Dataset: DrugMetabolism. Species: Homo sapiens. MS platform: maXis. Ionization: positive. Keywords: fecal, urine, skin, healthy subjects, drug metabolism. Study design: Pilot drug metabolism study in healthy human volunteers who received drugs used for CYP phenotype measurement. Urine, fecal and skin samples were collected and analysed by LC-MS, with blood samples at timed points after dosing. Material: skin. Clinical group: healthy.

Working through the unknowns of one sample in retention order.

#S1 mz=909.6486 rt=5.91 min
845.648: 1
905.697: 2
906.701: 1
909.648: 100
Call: Ion formula probably C46H94NaO15+. Another ion of the same compound would help confirm this.

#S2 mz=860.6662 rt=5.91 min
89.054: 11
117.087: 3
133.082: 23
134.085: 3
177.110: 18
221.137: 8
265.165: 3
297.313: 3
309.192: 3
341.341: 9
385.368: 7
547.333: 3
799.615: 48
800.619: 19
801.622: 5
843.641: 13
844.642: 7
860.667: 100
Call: Precursor loses NH3 to 843.641. Tentatively CCCCCCCCCCCCCCCCCCOCCOCCOCCOCCOCCOCCOCCOCCOCCOCCOCCOCCOCCO or a related isomer (C44H90O14, [M+NH4]+).
Candidates for C44H90O14 [M+NH4]+, with the chance of each: CCCCCCCCCCCCCCCCCCOCCOCCOCCOCCOCCOCCOCCOCCOCCOCCOCCOCCOCCO, p=0.60 | something else, p=0.40

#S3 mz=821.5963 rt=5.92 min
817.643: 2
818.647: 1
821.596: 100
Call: Ion formula probably C42H86NaO13+. Another ion of the same compound would help confirm this.

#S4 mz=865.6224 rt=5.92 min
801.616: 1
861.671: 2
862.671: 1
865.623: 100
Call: Ion formula probably C44H90NaO14+. Another ion of the same compound would help confirm this.

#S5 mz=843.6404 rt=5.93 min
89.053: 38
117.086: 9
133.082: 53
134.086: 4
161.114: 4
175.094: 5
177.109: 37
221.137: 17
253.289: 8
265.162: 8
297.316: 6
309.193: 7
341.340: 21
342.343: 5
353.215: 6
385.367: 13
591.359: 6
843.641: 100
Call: Fragment formulas: 341.340 C22H45O2+, 177.109 C8H17O4+. Ion formula probably C44H91O14+.

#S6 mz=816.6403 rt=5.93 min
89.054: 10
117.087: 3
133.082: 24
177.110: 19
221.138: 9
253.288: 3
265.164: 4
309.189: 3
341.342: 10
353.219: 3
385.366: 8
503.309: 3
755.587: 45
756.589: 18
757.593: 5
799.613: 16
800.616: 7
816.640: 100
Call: Precursor loses NH3 to 799.613. C42H90NO13+; most likely C42H86O13 as [M+NH4]+. No structure assigned.
Candidates for C42H86O13 [M+NH4]+, with the chance of each: CCCCCCCCCCCCCCCCCCOCCOCCOCCOCCOCCOCCOCCOCCOCCOCCOCCOCCO, p=0.21 | something else, p=0.79

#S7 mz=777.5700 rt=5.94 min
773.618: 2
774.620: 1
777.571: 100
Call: Ion formula C40H82NaO12+; adduct and structure open. Another ion of the same compound would help confirm this.

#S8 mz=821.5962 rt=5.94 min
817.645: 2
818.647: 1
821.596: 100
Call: Ion formula probably C42H86NaO13+. Another ion of the same compound would help confirm this.

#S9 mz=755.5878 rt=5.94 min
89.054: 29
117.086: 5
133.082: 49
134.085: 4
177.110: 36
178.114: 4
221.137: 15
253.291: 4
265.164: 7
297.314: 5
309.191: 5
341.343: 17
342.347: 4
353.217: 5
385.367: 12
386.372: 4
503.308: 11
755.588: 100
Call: Main product ions: 341.343 C22H45O2+, 177.110 C8H17O4+. Ion formula C40H83O12+; adduct and structure open. Likely class: Organooxygen compounds.

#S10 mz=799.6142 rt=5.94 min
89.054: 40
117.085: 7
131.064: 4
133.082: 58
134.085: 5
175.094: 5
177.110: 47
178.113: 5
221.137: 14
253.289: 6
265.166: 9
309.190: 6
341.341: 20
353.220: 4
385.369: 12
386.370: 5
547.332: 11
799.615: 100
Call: Fragments: 341.341 C22H45O2+, 177.110 C8H17O4+. Ion formula probably C42H87O13+.
Candidates for C42H86O13 [M+H]+, with the chance of each: CCCCCCCCCCCCCCCCCCOCCOCCOCCOCCOCCOCCOCCOCCOCCOCCOCCOCCO, p=0.38 | something else, p=0.62

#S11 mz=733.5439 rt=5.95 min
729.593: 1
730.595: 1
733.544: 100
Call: Ion formula probably C38H78NaO11+. Another ion of the same compound would help confirm this.

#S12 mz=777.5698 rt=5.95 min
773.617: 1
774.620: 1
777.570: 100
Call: Ion formula C40H82NaO12+; adduct and structure open. Another ion of the same compound would help confirm this.

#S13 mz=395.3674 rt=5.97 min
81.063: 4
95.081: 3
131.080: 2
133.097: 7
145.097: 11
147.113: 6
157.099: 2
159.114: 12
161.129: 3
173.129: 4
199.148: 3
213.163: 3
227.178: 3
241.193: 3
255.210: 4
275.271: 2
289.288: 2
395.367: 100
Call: Ion formula probably C29H47+. This scan alone may not settle the call.

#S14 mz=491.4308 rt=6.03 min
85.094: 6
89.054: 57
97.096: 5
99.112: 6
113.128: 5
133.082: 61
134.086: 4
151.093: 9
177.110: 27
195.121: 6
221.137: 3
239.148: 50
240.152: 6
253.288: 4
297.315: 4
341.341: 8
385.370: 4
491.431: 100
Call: Ion formula C28H59O6+; adduct and structure open.

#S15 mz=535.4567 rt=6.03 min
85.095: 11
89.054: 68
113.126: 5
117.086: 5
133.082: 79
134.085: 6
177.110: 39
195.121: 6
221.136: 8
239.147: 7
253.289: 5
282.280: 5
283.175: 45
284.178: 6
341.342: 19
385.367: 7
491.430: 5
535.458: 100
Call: Fragment formulas: 341.342 C22H45O2+, 283.175 C12H27O7+. C30H63O7+; most likely C30H62O7 as [M+H]+. No structure assigned.

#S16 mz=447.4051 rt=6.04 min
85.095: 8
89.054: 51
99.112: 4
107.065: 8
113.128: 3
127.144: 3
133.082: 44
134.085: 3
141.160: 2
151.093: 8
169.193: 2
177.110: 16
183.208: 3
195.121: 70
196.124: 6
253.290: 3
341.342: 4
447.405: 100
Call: C26H55O5+; most likely C26H54O5 as [M+H]+. No structure assigned.

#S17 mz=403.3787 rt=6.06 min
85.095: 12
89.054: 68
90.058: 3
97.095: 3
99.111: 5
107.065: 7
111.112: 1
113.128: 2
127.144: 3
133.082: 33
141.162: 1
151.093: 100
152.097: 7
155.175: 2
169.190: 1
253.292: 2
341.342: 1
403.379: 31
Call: Ion formula probably C24H51O4+. This scan alone may not settle the call. Some main peaks are unassigned, so the spectrum may be mixed.

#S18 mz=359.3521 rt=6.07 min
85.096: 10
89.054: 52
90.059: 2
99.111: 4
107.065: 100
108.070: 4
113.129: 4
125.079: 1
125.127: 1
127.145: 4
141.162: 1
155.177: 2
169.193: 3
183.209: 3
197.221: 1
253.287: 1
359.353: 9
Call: Ion formula C22H47O3+; adduct and structure open. This scan alone may not settle the call. Some main peaks are unassigned, so the spectrum may be mixed.

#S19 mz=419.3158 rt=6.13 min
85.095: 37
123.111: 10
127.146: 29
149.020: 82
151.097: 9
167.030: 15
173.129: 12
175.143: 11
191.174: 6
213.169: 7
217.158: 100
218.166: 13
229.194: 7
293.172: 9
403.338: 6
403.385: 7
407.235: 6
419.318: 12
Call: C26H43O4+; most likely C26H42O4 as [M+H]+. No structure assigned. Some main peaks are unassigned, so the spectrum may be mixed.

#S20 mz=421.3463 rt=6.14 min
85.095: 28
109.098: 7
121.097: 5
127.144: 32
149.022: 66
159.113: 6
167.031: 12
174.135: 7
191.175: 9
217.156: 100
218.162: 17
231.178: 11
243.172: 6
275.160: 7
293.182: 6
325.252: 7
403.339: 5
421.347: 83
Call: Ion formula probably C30H45O+. This scan alone may not settle the call.

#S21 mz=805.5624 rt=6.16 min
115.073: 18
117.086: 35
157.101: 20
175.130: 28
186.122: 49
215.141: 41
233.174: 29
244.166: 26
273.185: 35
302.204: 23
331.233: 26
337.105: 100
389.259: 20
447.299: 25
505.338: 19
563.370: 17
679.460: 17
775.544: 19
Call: Precursor loses CH2O to 775.544. No formula scored well. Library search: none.

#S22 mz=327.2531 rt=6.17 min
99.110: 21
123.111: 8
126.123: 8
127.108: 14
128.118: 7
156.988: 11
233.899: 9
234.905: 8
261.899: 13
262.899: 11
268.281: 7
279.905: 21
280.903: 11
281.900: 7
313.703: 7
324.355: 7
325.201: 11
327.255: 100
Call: Ion formula probably C19H35O4+. This scan alone may not settle the call.

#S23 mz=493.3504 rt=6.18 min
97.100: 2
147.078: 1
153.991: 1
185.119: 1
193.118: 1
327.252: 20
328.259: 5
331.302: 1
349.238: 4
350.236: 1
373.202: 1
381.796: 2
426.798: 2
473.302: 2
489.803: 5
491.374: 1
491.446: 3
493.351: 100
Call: Ion formula probably C27H50NaO6+.

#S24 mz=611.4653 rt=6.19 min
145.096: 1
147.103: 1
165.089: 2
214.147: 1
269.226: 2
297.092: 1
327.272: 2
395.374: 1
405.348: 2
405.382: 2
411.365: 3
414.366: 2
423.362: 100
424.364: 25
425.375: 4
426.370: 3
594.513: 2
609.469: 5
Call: C39H63O5+; most likely C39H62O5 as [M+H]+. No structure assigned.

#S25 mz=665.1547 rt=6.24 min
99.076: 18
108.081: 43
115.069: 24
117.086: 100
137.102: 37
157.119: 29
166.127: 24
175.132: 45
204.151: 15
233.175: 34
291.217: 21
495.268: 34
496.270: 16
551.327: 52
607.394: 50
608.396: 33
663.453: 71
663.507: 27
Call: Fragments with one fitting formula: 108.081 C7H10N+. No formula scored well. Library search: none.
